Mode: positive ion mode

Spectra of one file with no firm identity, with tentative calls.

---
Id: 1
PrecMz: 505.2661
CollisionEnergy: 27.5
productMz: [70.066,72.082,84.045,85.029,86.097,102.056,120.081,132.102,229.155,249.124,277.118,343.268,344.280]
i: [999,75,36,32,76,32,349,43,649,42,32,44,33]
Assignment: Ion C25H37N4O7+, likely [M+H]+ of C25H36N4O7; structure open.
Annotated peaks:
249.124 C13H17N2O3+
229.155 C11H21N2O3+
132.102 C6H14NO2+
120.081 C8H10N+
86.097 C5H12N+
72.082 C4H10N+
70.066 C4H8N+

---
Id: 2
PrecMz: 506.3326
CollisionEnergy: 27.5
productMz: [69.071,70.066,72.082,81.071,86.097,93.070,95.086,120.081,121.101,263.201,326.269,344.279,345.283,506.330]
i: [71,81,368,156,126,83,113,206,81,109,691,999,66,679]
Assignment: Ion C25H48NO9+, likely [M+H]+ of C25H47NO9; structure open.
Annotated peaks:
506.330 C25H48NO9+ precursor
344.279 C19H38NO4+ loss of C6H10O5
326.269 C19H36NO3+ loss of C6H12O6
263.201 C17H27O2+
121.101 C9H13+
120.081 C8H10N+
95.086 C7H11+
93.070 C7H9+
86.097 C5H12N+
81.071 C6H9+
72.082 C4H10N+
70.066 C4H8N+
69.071 C5H9+

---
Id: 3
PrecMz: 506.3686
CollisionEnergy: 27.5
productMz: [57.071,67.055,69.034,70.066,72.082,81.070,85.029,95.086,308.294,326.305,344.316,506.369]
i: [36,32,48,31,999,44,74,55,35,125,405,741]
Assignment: Ion C26H52NO8+, likely [M+H]+ of C26H51NO8; structure open.
Annotated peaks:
506.369 C26H52NO8+ precursor
344.316 C20H42NO3+ loss of C6H10O5
326.305 C20H40NO2+ loss of C6H12O6
95.086 C7H11+
85.029 C4H5O2+
81.070 C6H9+
72.082 C4H10N+
69.034 C4H5O+

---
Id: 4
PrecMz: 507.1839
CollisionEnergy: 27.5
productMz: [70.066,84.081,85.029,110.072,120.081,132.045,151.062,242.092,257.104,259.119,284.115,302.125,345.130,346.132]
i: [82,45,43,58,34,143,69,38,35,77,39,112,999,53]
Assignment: Best ion formula, uncertain: C23H32NaO11+.
Annotated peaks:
345.130 C17H22NaO6+ loss of C6H10O5
259.119 C12H19O6+
85.029 C4H5O2+

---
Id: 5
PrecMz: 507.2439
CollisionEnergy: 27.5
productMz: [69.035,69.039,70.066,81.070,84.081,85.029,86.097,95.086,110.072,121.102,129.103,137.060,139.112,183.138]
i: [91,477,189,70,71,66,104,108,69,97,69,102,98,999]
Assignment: Precursor loses C12H20O10 to 183.138. Fragments with one fitting formula: 139.112 C9H15O+, 129.103 C6H13N2O+, 121.102 C9H13+, 110.072 C5H8N3+, 95.086 C7H11+, 86.097 C5H12N+, 85.029 C4H5O2+, 84.081 C5H10N+, 81.070 C6H9+. No formula scored well. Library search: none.

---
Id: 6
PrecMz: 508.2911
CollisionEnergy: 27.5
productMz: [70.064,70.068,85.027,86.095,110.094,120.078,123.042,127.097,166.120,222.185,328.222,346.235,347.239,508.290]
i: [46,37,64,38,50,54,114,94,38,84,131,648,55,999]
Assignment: Ion C27H42NO8+, likely [M+H]+ of C27H41NO8; structure open.
Annotated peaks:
508.290 C27H42NO8+ precursor
222.185 C14H24NO+

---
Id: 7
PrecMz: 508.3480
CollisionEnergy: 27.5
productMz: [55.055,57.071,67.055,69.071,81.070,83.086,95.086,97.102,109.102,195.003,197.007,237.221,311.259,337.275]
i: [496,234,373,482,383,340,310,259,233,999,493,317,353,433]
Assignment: Fragments with one fitting formula: 109.102 C8H13+, 97.102 C7H13+, 95.086 C7H11+, 81.070 C6H9+. No formula scored well. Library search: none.

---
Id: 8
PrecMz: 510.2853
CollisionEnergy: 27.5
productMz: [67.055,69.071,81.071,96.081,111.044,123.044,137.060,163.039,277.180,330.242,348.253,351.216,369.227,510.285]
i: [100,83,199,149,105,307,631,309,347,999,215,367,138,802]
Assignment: Best ion formula, uncertain: C30H40NO6+.
Annotated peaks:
510.285 C30H40NO6+ precursor
348.253 C21H34NO3+ loss of C9H6O3
277.180 C17H25O3+
163.039 C9H7O3+
137.060 C8H9O2+
123.044 C7H7O2+
111.044 C6H7O2+
96.081 C6H10N+
81.071 C6H9+
69.071 C5H9+
67.055 C5H7+

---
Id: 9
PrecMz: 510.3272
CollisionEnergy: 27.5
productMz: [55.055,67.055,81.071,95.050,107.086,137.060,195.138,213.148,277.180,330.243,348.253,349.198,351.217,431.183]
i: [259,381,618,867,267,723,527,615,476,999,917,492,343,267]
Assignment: Best ion formula, uncertain: C24H48NO10+.
Annotated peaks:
348.253 C21H34NO3+ loss of C3H14O7
330.243 C21H32NO2+ loss of C3H16O8
277.180 C17H25O3+
213.148 C12H21O3+
195.138 C12H19O2+
137.060 C8H9O2+
107.086 C8H11+
95.050 C6H7O+
81.071 C6H9+
67.055 C5H7+
55.055 C4H7+

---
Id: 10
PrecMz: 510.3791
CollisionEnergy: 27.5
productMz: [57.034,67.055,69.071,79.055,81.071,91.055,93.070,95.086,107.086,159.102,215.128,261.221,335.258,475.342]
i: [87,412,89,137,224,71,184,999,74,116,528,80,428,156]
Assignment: Best ion formula, uncertain: C29H52NO6+.
Annotated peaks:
475.342 C29H47O5+ loss of H2O + NH3
335.258 C21H35O3+ loss of C8H17NO3
215.128 C11H19O4+
159.102 C8H15O3+
107.086 C8H11+
95.086 C7H11+
93.070 C7H9+
91.055 C7H7+
81.071 C6H9+
79.055 C6H7+
69.071 C5H9+
67.055 C5H7+
57.034 C3H5O+

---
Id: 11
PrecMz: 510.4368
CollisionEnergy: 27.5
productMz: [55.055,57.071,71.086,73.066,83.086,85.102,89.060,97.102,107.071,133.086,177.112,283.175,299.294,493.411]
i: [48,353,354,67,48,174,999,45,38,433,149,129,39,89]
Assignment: Tentatively CCCCCCCCCCCCCCCOCCOCCOCCOCCOCCOCCO or a related isomer (C27H56O7, [M+NH4]+). Likely class: Organooxygen compounds.
Structure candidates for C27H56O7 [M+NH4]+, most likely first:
64% CCCCCCCCCCCCCCCOCCOCCOCCOCCOCCOCCO
36% none of these
Annotated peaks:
493.411 C27H57O7+ loss of NH3
283.175 C12H27O7+
97.102 C7H13+
85.102 C6H13+
83.086 C6H11+
73.066 C4H9O+
71.086 C5H11+
57.071 C4H9+
55.055 C4H7+

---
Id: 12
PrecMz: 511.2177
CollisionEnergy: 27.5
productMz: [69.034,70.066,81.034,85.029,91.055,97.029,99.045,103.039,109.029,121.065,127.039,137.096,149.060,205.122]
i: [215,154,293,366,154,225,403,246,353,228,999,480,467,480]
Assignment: Fragments with one fitting formula: 137.096 C9H13O+, 127.039 C6H7O3+, 121.065 C8H9O+, 109.029 C6H5O2+, 103.039 C4H7O3+, 99.045 C5H7O2+, 97.029 C5H5O2+, 91.055 C7H7+, 85.029 C4H5O2+, 81.034 C5H5O+. No formula scored well. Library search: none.

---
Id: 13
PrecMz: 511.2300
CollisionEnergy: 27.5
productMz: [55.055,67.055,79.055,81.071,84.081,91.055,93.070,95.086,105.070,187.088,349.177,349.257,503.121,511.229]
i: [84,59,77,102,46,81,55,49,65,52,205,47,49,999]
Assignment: Precursor loses C6H10O5 to 349.177. Fragments with one fitting formula: 105.070 C8H9+, 95.086 C7H11+, 93.070 C7H9+, 91.055 C7H7+, 84.081 C5H10N+. No formula scored well. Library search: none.

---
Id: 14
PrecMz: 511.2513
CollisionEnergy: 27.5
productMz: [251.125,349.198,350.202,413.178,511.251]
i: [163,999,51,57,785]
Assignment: Best ion formula, uncertain: C24H40NaO10+.
Annotated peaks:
511.251 C24H40NaO10+ precursor
349.198 C18H30NaO5+ loss of C6H10O5
251.125 C12H20NaO4+

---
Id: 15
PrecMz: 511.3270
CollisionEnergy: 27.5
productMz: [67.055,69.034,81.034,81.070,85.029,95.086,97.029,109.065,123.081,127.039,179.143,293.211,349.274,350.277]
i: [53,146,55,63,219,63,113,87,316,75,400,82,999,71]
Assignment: Ion C28H47O8+, likely [M+H]+ of C28H46O8; structure open.
Annotated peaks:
349.274 C22H37O3+ loss of C6H10O5
293.211 C18H29O3+
179.143 C12H19O+
127.039 C6H7O3+
123.081 C8H11O+
109.065 C7H9O+
97.029 C5H5O2+
95.086 C7H11+
85.029 C4H5O2+
81.070 C6H9+
81.034 C5H5O+
69.034 C4H5O+
67.055 C5H7+

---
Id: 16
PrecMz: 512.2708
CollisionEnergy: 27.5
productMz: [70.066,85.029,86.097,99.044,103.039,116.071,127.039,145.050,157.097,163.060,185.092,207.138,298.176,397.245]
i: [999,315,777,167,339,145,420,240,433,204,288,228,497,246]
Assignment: Fragments with one fitting formula: 163.060 C6H11O5+, 157.097 C7H13N2O2+, 145.050 C6H9O4+, 127.039 C6H7O3+, 116.071 C5H10NO2+, 103.039 C4H7O3+, 99.044 C5H7O2+, 86.097 C5H12N+, 85.029 C4H5O2+. No formula scored well. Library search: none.

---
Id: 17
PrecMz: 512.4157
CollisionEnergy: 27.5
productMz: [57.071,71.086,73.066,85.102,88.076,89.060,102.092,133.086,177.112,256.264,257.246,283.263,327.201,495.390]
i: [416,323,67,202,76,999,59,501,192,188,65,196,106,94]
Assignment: Tentatively Dodecylheptaglycol, CCCCCCCCCCCCOCCOCCOCCOCCOCCOCCOCCO or a related isomer (C26H54O8, [M+NH4]+). Likely class: Organooxygen compounds.
Structure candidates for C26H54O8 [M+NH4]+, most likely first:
52% Dodecylheptaglycol, CCCCCCCCCCCCOCCOCCOCCOCCOCCOCCOCCO
48% none of these
Annotated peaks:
495.390 C26H55O8+ loss of NH3
256.264 C16H34NO+
177.112 C8H17O4+
133.086 C6H13O3+
89.060 C4H9O2+
85.102 C6H13+
73.066 C4H9O+
71.086 C5H11+
57.071 C4H9+

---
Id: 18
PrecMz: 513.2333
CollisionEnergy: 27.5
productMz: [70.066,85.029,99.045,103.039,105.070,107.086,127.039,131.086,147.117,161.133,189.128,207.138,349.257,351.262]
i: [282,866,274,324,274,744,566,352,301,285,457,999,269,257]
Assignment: Precursor loses C12H20O10 to 189.128. Fragments with one fitting formula: 161.133 C12H17+, 147.117 C11H15+, 131.086 C10H11+, 127.039 C6H7O3+, 107.086 C8H11+, 105.070 C8H9+, 103.039 C4H7O3+, 99.045 C5H7O2+, 85.029 C4H5O2+. No formula scored well. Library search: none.

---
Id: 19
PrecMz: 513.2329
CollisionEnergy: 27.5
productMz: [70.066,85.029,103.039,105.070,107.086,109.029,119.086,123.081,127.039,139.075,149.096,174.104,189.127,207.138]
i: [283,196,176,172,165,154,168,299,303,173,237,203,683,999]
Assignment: Precursor loses C12H20O10 to 189.127. Fragments with one fitting formula: 149.096 C10H13O+, 127.039 C6H7O3+, 123.081 C8H11O+, 119.086 C9H11+, 109.029 C6H5O2+, 107.086 C8H11+, 105.070 C8H9+, 103.039 C4H7O3+, 85.029 C4H5O2+. No formula scored well. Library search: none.

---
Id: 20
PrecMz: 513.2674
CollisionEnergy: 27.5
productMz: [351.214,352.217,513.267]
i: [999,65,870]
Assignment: Ion C24H42NaO10+, likely [M+Na]+ of C24H42O10; structure open.
Annotated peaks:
513.267 C24H42NaO10+ precursor
351.214 C18H32NaO5+ loss of C6H10O5

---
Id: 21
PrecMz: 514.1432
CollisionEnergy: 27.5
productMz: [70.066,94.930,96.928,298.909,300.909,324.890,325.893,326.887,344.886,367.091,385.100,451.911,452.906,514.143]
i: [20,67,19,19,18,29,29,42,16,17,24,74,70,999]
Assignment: Precursor loses C5H7NO3 to 385.100. No formula scored well. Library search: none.

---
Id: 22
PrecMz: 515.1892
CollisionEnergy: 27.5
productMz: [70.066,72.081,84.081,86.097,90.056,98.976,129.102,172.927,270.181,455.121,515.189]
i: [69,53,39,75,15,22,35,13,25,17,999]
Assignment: Fragments with one fitting formula: 129.102 C6H13N2O+, 86.097 C5H12N+. No formula scored well. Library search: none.

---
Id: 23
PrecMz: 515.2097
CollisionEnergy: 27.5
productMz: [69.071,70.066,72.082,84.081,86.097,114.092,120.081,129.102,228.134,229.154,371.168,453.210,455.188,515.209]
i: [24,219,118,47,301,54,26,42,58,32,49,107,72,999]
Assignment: Best ion formula, uncertain: C20H31N6O10+.
Annotated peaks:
515.209 C20H31N6O10+ precursor
455.188 C18H27N6O8+ loss of C2H4O2
453.210 C19H29N6O7+ loss of CH2O3
371.168 C14H23N6O6+ loss of C6H8O4
228.134 C10H18N3O3+
129.102 C6H13N2O+
120.081 C8H10N+
114.092 C6H12NO+
86.097 C5H12N+
84.081 C5H10N+
72.082 C4H10N+
70.066 C4H8N+
69.071 C5H9+

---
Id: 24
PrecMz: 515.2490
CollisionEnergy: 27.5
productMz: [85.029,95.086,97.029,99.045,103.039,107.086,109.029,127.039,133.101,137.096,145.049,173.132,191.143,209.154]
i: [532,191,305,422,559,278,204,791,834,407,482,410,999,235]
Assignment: Precursor loses C12H20O10 to 191.143. Fragments with one fitting formula: 173.132 C13H17+, 137.096 C9H13O+, 133.101 C10H13+, 127.039 C6H7O3+, 109.029 C6H5O2+, 107.086 C8H11+, 103.039 C4H7O3+, 99.045 C5H7O2+, 97.029 C5H5O2+, 95.086 C7H11+, 85.029 C4H5O2+. No formula scored well. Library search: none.

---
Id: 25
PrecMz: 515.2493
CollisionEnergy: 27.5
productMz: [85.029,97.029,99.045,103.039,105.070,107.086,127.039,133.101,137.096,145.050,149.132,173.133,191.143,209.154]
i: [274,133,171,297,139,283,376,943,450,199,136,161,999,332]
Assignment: Precursor loses C12H20O10 to 191.143. Fragments with one fitting formula: 173.133 C13H17+, 149.132 C11H17+, 137.096 C9H13O+, 133.101 C10H13+, 127.039 C6H7O3+, 107.086 C8H11+, 105.070 C8H9+, 103.039 C4H7O3+, 99.045 C5H7O2+, 97.029 C5H5O2+, 85.029 C4H5O2+. No formula scored well. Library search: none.

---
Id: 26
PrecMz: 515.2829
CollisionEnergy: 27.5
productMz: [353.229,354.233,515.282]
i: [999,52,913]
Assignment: Best ion formula, uncertain: C24H44NaO10+.
Annotated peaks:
515.282 C24H44NaO10+ precursor
353.229 C18H34NaO5+ loss of C6H10O5

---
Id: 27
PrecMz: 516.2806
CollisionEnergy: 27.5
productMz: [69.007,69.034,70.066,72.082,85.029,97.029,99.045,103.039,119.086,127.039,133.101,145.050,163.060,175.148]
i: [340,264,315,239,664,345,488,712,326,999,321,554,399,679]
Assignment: Best ion formula, uncertain: C25H42NO10+.
Annotated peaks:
175.148 C13H19+
163.060 C6H11O5+
145.050 C6H9O4+
133.101 C10H13+
127.039 C6H7O3+
119.086 C9H11+
103.039 C4H7O3+
99.045 C5H7O2+
97.029 C5H5O2+
85.029 C4H5O2+
72.082 C4H10N+
70.066 C4H8N+
69.034 C4H5O+

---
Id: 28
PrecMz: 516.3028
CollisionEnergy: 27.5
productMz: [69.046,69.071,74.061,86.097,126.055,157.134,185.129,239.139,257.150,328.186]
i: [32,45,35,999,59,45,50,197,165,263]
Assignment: Best ion formula, uncertain: C23H42N5O8+. This spectrum alone may not be enough to confirm it.
Annotated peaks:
257.150 C12H21N2O4+
239.139 C12H19N2O3+
185.129 C9H17N2O2+
157.134 C8H17N2O+
126.055 C6H8NO2+
86.097 C5H12N+
69.071 C5H9+

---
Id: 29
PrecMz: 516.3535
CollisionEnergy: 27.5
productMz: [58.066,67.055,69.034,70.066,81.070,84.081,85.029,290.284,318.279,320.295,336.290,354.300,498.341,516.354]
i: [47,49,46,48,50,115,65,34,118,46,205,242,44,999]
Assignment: Ion C27H50NO8+, likely [M+H]+ of C27H49NO8; structure open.
Annotated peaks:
516.354 C27H50NO8+ precursor
354.300 C21H40NO3+ loss of C6H10O5
336.290 C21H38NO2+ loss of C6H12O6
320.295 C21H38NO+ loss of C6H12O7
318.279 C21H36NO+ loss of C6H14O7
85.029 C4H5O2+
84.081 C5H10N+
81.070 C6H9+
70.066 C4H8N+
69.034 C4H5O+
67.055 C5H7+
58.066 C3H8N+
